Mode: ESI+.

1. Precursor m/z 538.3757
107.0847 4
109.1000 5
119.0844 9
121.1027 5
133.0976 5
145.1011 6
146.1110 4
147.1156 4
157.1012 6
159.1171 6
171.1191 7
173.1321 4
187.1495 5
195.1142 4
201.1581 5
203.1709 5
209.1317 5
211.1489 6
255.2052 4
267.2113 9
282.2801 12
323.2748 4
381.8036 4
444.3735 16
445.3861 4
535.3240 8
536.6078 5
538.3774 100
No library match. Formula: undetermined. By mass alone: 173.1321 C13H17+, 159.1171 C12H15+, 157.1012 C12H13+, 145.1011 C11H13+, 133.0976 C5H13N2O2+. Retention 10.1 min.

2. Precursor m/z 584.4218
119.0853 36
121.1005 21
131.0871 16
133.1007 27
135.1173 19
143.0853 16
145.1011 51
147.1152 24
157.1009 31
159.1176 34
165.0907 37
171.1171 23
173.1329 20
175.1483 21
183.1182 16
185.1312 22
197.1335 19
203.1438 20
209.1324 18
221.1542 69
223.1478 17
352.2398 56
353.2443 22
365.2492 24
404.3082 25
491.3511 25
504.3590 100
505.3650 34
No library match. Formula: undetermined. By mass alone: 173.1329 C13H17+, 171.1171 C13H15+, 157.1009 C12H13+, 145.1011 C11H13+, 143.0853 C11H11+, 135.1173 C10H15+, 133.1007 C10H13+, 119.0853 C9H11+. Retention 9.4 min.

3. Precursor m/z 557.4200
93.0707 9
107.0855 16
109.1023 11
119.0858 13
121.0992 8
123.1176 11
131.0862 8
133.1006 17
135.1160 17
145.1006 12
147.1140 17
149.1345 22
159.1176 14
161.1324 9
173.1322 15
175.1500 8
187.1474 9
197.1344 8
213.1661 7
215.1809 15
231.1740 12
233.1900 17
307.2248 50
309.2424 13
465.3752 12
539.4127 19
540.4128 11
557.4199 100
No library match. Formula: undetermined. By mass alone: 173.1322 C13H17+, 161.1324 C12H17+, 133.1006 C10H13+, 119.0858 C9H11+, 107.0855 C8H11+. Retention 9.4 min.

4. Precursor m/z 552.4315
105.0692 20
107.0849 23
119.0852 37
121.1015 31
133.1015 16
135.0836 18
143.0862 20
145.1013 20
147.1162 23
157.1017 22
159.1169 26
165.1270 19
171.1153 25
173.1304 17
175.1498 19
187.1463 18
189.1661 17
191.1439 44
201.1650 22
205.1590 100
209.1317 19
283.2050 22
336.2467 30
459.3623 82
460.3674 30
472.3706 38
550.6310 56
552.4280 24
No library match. Formula: undetermined. By mass alone: 159.1169 C12H15+, 157.1017 C12H13+, 145.1013 C11H13+, 133.1015 C10H13+, 121.1015 C9H13+, 119.0852 C9H11+. Retention 12.1 min.

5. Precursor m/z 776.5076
137.0592 9 C8H9O2+
184.0744 27 C5H15NO4P+
231.1752 8 C16H23O+
249.1874 11
261.2226 4
277.1800 100 C17H25O3+
278.1842 21
295.1903 10 C17H27O4+
313.2709 5
320.2220 9 C19H30NO3+
335.2585 16 C21H35O3+
351.2163 8 C20H31O5+
589.4469 87 C36H61O6+ (loss of C4H14NO5P)
590.4515 43
591.4512 9
635.4867 40 C38H67O7+ (loss of C2H8NO4P)
636.4906 22
637.4883 6
730.4669 13 C38H69NO10P+ (loss of C2H6O)
731.4623 6
776.5068 8 C40H75NO11P+ (precursor)
Tentative composition C40H75NO11P+. Retention 9.2 min.

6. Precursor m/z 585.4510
95.0859 10 C7H11+
105.0700 8 C8H9+
107.0855 9 C8H11+
109.1016 14 C8H13+
119.0845 10
121.1010 17 C9H13+
123.1162 9 C9H15+
131.0852 8 C10H11+
133.1011 16 C10H13+
135.1167 21 C10H15+
145.1007 14 C11H13+
147.1164 20 C11H15+
149.1320 15 C11H17+
159.1167 12 C12H15+
161.1323 12 C12H17+
173.1313 14
175.1477 7 C13H19+
187.1479 8 C14H19+
215.1792 10 C16H23+
221.1528 13 C14H21O2+
233.1909 9 C16H25O+
259.2044 9
261.2208 12 C18H29O+
307.2264 24 C19H31O3+
335.2569 26
493.4030 10 C34H53O2+ (loss of C3H8O3)
567.4392 18 C37H59O4+ (loss of H2O)
585.4511 100 C37H61O5+ (precursor)
Composition C37H61O5+; not identified further. Class: Glycerolipids. Retention 9.2 min.

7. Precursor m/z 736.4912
304.2639 100 C20H34NO+
305.2664 21
335.2574 48 C21H35O3+
336.2589 12
597.4875 9 C39H65O4+ (loss of C2H6NO4P)
598.4909 5
[M+H]+ of C41H70NO8P; probably LNAPE 36:6|LNAPE 18:3/N-18:3, CCC=CCC=CCC=CCCCCCCCC(=O)NCCOP(=O)(O)OCC(O)COC(=O)CCCCCCCC=CCC=CCC=CCC or a near isomer. Retention 10.5 min.
Ranked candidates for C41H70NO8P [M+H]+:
  LNAPE 36:6|LNAPE 18:3/N-18:3, CCC=CCC=CCC=CCCCCCCCC(=O)NCCOP(=O)(O)OCC(O)COC(=O)CCCCCCCC=CCC=CCC=CCC: 0.79
  something else: 0.21

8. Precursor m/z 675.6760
109.1004 5 C8H13+
111.1170 8 C8H15+
128.1074 7 C7H14NO+
135.1136 7 C5H15N2O2+
149.1333 7 C11H17+
163.1459 5
170.1569 4
173.0205 5
198.1888 4
268.2653 8
303.3036 15 C22H39+
304.3059 4
321.3177 19
322.3156 6
338.3431 100 C22H44NO+
339.3456 32
575.5027 10
Tentatively the lipid FA 22:1 amide (C22H43NO, [2M+H]+). This ion alone may not settle the call. Retention 9.8 min.

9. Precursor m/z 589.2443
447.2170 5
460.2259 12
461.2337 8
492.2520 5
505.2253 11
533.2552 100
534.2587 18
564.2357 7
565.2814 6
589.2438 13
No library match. Ranked ion formulas (unconfirmed): C22H41N2O16+ (78% of fragment height); C29H42NaO9S+ (80% of fragment height). Retention 8.8 min.

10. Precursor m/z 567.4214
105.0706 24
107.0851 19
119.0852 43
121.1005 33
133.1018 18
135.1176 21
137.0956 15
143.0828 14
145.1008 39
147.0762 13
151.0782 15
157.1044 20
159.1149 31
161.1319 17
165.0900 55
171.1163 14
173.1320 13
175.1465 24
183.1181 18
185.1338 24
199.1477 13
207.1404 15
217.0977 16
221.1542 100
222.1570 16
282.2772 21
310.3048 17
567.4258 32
Composition C40H55O2+; not identified further. Retention 9.4 min.

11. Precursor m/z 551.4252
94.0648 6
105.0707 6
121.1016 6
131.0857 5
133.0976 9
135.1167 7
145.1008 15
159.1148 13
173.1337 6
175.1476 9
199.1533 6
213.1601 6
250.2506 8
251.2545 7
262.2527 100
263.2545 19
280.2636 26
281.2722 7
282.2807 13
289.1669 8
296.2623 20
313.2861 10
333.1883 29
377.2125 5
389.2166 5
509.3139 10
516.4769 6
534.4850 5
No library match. Formula: undetermined. By mass alone: 145.1008 C11H13+, 135.1167 C10H15+, 133.0976 C5H13N2O2+, 121.1016 C9H13+, 94.0648 C6H8N+. Retention 10.0 min.

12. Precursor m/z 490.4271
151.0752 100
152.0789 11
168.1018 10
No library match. Ranked ion formulas (unconfirmed): C31H56NO3+ (65% of fragment height). Retention 10.4 min.

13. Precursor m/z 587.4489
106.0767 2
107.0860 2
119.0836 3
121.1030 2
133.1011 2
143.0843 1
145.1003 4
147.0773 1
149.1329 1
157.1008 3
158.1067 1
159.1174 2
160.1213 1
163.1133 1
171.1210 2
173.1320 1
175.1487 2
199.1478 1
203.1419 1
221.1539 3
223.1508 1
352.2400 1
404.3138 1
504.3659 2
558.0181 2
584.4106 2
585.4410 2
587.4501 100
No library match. Formula: undetermined. By mass alone: 173.1320 C13H17+, 159.1174 C12H15+, 157.1008 C12H13+, 149.1329 C11H17+, 133.1011 C10H13+, 107.0860 C8H11+. Retention 9.4 min.

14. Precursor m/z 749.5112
95.0848 6 C7H11+
148.9973 100 C2H7NaO4P+
184.0744 8
277.1798 12 C17H25O3+
465.2352 13
575.5143 8
577.5262 7
589.4429 6
599.5078 7
601.5200 21 C39H69O4+ (loss of C2H6NaO4P)
602.5220 8
603.5325 7 C37H72NaO4+ (loss of C4H3O4P)
620.4848 5
621.4859 13
623.4969 33
624.5068 17
625.5027 9
746.4742 18
746.8442 6
747.4910 16
747.6129 5
749.5065 68 C41H75NaO8P+ (precursor)
Likely formula C41H75O8P ([M+Na]+, ion C41H75NaO8P+). Retention 11.4 min.
Ranked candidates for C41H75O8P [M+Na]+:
  CCCCCC=CCC=CCCCCCCCC(=O)OC(COC(=O)CCCCCCCC=CCCCCCCCC)COP(=O)(O)OCC: 0.30
  CCC=CCC=CCC=CCCCCCCCCCC(=O)OC(COC(=O)CCCCCCCCCCCCCCC)COP(=O)(O)OCC: 0.08
  CCCC=CCC=CCCCCCCCC(=O)OC(COC(=O)CCCCCCCCCC=CCCCCCCCC)COP(=O)(O)OCC: 0.04
  something else: 0.58

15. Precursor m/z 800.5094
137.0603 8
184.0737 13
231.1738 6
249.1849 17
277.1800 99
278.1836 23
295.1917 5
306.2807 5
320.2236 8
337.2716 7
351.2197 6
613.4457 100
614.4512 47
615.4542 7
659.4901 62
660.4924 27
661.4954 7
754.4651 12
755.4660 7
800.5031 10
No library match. Formula: undetermined. Precursor loses C2H8NO4P to 659.4901. By mass alone: 137.0603 C8H9O2+. Retention 8.9 min.

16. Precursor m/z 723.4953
148.9980 100 C2H7NaO4P+
423.7830 5
443.2475 6
467.2602 7
510.3330 5
573.4801 7
575.5063 30
576.5027 18
597.4866 47
598.4965 23
599.4939 7
601.5182 5 C37H70NaO4+ (loss of C2H3O4P)
615.4936 8
709.4720 6
710.1276 5
721.4732 12
723.4935 62 C39H73NaO8P+ (precursor)
Tentatively CCCCCC=CCC=CCCCCCCCC(=O)OCC(COP(=O)(O)OCC)OC(=O)CCCCCCCCCCCCCCC or a related isomer (C39H73O8P, [M+Na]+). Class: Glycerophospholipids. Retention 12.5 min.
Ranked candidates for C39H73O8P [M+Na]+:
  1-palmitoyl-2-linoleoyl-glycero-3-phosphoethanol, CCCCCC=CCC=CCCCCCCCC(=O)OC(COC(=O)CCCCCCCCCCCCCCC)COP(=O)(O)OCC: 0.30
  CCCCCC=CCC=CCCCCCCCC(=O)OCC(COP(=O)(O)OCC)OC(=O)CCCCCCCCCCCCCCC: 0.20
  CCCCCC=CCC=CCCCCCCCC(=O)OC(COC(=O)C(C)CCCCCCCCCCCCC)COP(=O)(O)OCC: 0.04
  something else: 0.46

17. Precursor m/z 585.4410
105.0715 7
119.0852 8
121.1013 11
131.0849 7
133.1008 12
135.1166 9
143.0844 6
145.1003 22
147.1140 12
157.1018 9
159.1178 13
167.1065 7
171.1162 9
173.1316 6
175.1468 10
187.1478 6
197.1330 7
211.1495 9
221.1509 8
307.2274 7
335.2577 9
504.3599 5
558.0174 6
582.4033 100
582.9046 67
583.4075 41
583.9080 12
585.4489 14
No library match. Formula: undetermined. By mass alone: 157.1018 C12H13+, 135.1166 C10H15+, 133.1008 C10H13+, 121.1013 C9H13+, 119.0852 C9H11+. Retention 9.9 min.

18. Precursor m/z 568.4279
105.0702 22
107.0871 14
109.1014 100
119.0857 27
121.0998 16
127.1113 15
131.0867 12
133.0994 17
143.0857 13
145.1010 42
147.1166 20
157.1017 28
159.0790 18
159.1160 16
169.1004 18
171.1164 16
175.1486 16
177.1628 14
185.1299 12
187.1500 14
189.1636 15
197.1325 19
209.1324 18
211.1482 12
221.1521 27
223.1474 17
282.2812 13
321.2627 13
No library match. Formula: undetermined. By mass alone: 171.1164 C13H15+, 157.1017 C12H13+, 147.1166 C11H15+, 145.1010 C11H13+, 143.0857 C11H11+, 119.0857 C9H11+, 109.1014 C8H13+, 105.0702 C8H9+. Retention 10.8 min.

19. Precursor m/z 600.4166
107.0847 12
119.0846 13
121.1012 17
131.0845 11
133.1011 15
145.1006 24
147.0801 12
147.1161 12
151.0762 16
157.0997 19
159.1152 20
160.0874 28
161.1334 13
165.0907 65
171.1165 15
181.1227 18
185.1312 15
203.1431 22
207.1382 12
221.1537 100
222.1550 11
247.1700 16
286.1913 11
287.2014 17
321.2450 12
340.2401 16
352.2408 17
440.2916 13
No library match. Formula: undetermined. By mass alone: 171.1165 C13H15+, 160.0874 C9H10N3+, 145.1006 C11H13+, 133.1011 C10H13+, 121.1012 C9H13+. Retention 9.4 min.

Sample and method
Source given for the study: food metagenome
Acquired on: maXis
Extract: ethanol-water (19:1)
Method: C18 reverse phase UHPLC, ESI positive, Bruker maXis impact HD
Food category: food_source_plant
Material: Spinach_raw
Setting: solid material, frozen
Dataset: GFOP - Food - Beverage - Data set 1
